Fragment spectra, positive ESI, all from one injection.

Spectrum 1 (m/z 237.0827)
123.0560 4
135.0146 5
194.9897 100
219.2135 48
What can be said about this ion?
Reads as calcium adduct ion (CaC8H21O3S+). This scan alone may not settle the call. (p = 0.91). Observed at 22.0 min.

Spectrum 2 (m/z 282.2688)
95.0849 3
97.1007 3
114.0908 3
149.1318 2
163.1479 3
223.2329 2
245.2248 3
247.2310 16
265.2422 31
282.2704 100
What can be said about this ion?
Losses from the precursor: NH3 to 265.2422, H2O + NH3 to 247.2310. No formula scored well. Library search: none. Observed at 22.0 min.

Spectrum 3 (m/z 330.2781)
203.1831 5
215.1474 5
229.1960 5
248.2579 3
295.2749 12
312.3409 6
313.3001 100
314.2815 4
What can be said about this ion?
Composition C22H36NO+; not identified further. This scan alone may not settle the call. Some main peaks are unassigned, so the spectrum may be mixed. Observed at 22.1 min.

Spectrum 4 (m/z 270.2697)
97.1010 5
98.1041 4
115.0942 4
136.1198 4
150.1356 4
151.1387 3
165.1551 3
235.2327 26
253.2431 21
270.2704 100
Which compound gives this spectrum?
Losses from the precursor: NH3 to 253.2431, H2O + NH3 to 235.2327. No formula scored well. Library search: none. Observed at 22.2 min.

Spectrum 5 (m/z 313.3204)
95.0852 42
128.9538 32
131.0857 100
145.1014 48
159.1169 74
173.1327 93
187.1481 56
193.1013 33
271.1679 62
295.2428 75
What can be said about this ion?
Composition C19H41N2O+; not identified further. This scan alone may not settle the call. Observed at 22.3 min.

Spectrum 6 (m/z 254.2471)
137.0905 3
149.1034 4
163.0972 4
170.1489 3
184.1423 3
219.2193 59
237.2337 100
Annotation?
Composition C16H32NO+; not identified further. This scan alone may not settle the call. Some main peaks are unassigned, so the spectrum may be mixed. Observed at 22.6 min.

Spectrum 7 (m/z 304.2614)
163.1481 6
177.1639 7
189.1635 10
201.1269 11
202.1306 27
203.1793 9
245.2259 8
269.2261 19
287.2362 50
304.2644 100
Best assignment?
Losses from the precursor: NH3 to 287.2362. No formula scored well. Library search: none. Observed at 22.7 min.

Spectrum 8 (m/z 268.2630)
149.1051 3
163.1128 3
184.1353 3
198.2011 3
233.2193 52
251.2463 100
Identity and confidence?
Best ion formula, uncertain: C17H34NO+. Some main peaks are unassigned, so the spectrum may be mixed. Observed at 22.9 min.

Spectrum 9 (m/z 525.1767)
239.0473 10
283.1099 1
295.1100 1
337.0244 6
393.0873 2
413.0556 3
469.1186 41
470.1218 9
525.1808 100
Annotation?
Best ion formula, uncertain: C29H25F4N2O3+. This scan alone may not settle the call. Observed at 23.2 min.

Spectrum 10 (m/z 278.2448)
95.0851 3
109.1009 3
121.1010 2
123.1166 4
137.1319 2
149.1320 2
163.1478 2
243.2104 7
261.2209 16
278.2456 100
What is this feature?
Best ion formula, uncertain: C16H33NNaO+. This ion alone may not settle the call. Observed at 23.3 min.

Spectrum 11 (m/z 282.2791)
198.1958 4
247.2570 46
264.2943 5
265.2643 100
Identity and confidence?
Composition C18H36NO+; not identified further. This scan alone may not settle the call. Some main peaks are unassigned, so the spectrum may be mixed. Observed at 23.5 min.

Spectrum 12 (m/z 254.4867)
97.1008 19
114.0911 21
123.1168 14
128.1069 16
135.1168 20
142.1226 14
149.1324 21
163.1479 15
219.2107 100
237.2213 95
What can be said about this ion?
No formula scored well. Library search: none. Observed at 23.7 min.

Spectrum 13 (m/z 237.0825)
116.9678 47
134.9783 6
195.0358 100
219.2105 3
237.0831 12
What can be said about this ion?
Reads as calcium adduct ion (CaC8H21O3S+). (p = 0.93). Observed at 23.8 min.

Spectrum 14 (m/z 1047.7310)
104.1067 51 C5H14NO+
184.0732 90 C5H15NO4P+
506.3598 19 C26H53NO6P+
524.3705 100
What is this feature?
Composition C52H109N2O14P2+; not identified further. (p = 0.99). Observed at 23.9 min.

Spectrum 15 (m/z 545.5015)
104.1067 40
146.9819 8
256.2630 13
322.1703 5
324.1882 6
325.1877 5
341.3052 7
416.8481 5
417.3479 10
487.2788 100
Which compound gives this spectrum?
Best ion formula, uncertain: C33H66N2NaO2+. This ion alone may not settle the call. Some main peaks are unassigned, so the spectrum may be mixed. Observed at 23.9 min.

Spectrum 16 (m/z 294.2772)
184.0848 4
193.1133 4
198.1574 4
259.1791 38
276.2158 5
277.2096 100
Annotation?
Best ion formula, uncertain: C19H36NO+. This scan alone may not settle the call. Some main peaks are unassigned, so the spectrum may be mixed. Observed at 23.9 min.

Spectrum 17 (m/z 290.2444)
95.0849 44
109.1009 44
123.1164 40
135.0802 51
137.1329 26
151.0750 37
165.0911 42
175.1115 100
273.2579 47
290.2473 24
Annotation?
Best ion formula, uncertain: C17H33NNaO+. This ion alone may not settle the call. Observed at 24.2 min.

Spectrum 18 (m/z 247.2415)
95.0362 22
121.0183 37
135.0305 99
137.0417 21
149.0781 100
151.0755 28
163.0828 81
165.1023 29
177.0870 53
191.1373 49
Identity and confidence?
No formula scored well. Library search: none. Observed at 24.4 min.

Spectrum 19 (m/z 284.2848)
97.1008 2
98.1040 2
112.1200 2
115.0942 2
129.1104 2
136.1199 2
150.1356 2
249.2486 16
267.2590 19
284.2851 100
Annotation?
Losses from the precursor: NH3 to 267.2590, H2O + NH3 to 249.2486. No formula scored well. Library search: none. Observed at 24.4 min.

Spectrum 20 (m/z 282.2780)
95.0852 8 C7H11+
97.1009 14 C7H13+
111.1166 10 C8H15+
114.0911 10 C6H12NO+
128.1069 8 C7H14NO+
135.1167 11 C10H15+
149.1323 10 C11H17+
247.2419 35 C18H31+
265.2523 32 C18H33O+
282.2790 100 C18H36NO+ precursor
Annotation?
Tentatively the lipid FA 18:1 amide (C18H35NO, [M+H]+). (p = 0.61). Observed at 24.6 min.

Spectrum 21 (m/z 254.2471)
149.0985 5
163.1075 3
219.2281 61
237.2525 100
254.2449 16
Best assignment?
Composition C16H32NO+; not identified further. This scan alone may not settle the call. Some main peaks are unassigned, so the spectrum may be mixed. Observed at 25.1 min.

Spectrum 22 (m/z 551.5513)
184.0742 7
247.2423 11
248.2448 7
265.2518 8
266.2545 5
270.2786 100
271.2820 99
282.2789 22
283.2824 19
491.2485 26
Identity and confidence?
Best ion formula, uncertain: C35H71N2O2+. Some main peaks are unassigned, so the spectrum may be mixed. Observed at 25.1 min.

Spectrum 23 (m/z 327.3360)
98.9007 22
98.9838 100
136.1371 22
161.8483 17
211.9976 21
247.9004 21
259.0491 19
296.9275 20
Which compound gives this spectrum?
Best ion formula, uncertain: C20H43N2O+. This scan alone may not settle the call. Observed at 25.3 min.

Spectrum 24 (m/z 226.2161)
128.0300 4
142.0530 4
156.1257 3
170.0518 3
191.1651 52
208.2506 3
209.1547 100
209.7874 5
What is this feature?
Composition C14H28NO+; not identified further. This scan alone may not settle the call. Some main peaks are unassigned, so the spectrum may be mixed. Observed at 25.4 min.

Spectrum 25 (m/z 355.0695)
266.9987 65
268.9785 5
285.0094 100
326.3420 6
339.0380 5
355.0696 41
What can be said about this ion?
Likely siloxane background ion. (p = 0.95). Observed at 25.4 min.

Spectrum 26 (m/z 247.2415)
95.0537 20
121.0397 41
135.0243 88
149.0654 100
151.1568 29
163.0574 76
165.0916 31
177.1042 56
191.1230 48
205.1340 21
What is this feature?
Composition C18H31+; not identified further. This scan alone may not settle the call. Some main peaks are unassigned, so the spectrum may be mixed. Observed at 25.4 min.

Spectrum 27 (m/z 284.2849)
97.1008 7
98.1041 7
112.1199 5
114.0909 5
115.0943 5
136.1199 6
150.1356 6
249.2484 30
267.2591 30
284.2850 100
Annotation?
Losses from the precursor: NH3 to 267.2591, H2O + NH3 to 249.2484. No formula scored well. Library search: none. Observed at 25.4 min.

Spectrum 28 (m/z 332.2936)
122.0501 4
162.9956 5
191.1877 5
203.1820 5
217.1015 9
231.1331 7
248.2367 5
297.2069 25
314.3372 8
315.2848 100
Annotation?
Composition C22H38NO+; not identified further. This scan alone may not settle the call. Some main peaks are unassigned, so the spectrum may be mixed. Observed at 25.5 min.

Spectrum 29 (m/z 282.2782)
95.0851 8 C7H11+
97.1008 12 C7H13+
111.1166 9 C8H15+
114.0911 10 C6H12NO+
128.1068 9 C7H14NO+
135.1167 11 C10H15+
149.1323 9 C11H17+
247.2419 34 C18H31+
265.2523 32 C18H33O+
282.2789 100 C18H36NO+ precursor
Best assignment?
Tentatively the lipid FA 18:1 amide (C18H35NO, [M+H]+). (p = 0.61). Observed at 25.7 min.

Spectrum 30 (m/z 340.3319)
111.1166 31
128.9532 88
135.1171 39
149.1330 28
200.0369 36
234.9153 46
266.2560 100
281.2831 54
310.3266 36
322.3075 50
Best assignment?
By mass alone: 135.1171 C10H15+, 111.1166 C8H15+. No formula scored well. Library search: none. Observed at 25.8 min.

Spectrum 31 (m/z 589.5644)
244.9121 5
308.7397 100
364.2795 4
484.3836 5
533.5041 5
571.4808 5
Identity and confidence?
Likely inorganic or metal-containing ion. (p = 0.65). Observed at 25.8 min.

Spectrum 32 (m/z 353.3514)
95.0854 34 C7H11+
97.1009 70 C7H13+
109.1007 100 C8H13+
111.1168 70 C8H15+
123.1167 90 C9H15+
128.9531 34
137.1323 40 C10H17+
151.1477 85 C11H19+
165.1633 35 C12H21+
191.1784 33 C14H23+
Best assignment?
Best ion formula, uncertain: C22H45N2O+. This scan alone may not settle the call. (p = 0.71). Observed at 26.0 min.

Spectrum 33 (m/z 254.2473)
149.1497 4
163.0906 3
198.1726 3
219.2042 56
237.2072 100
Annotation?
Best ion formula, uncertain: C16H32NO+. Observed at 26.1 min.

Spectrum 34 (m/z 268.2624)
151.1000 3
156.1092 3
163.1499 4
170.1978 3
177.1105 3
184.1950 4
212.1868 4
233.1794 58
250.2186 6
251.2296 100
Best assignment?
Composition C17H34NO+; not identified further. This scan alone may not settle the call. Some main peaks are unassigned, so the spectrum may be mixed. Observed at 26.2 min.

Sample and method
Organism: Homo sapiens
Instrument: LTQ Orbitrap Velos
Study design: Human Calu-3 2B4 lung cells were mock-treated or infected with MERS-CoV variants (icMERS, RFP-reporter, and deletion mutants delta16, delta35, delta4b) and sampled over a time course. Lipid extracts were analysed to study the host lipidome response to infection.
Method: lipidomics, positive mode
Time: 3 hours
Treatment: MERS-CoV expressing RFP infection
Material: Calu-3 2B4 cells
Study: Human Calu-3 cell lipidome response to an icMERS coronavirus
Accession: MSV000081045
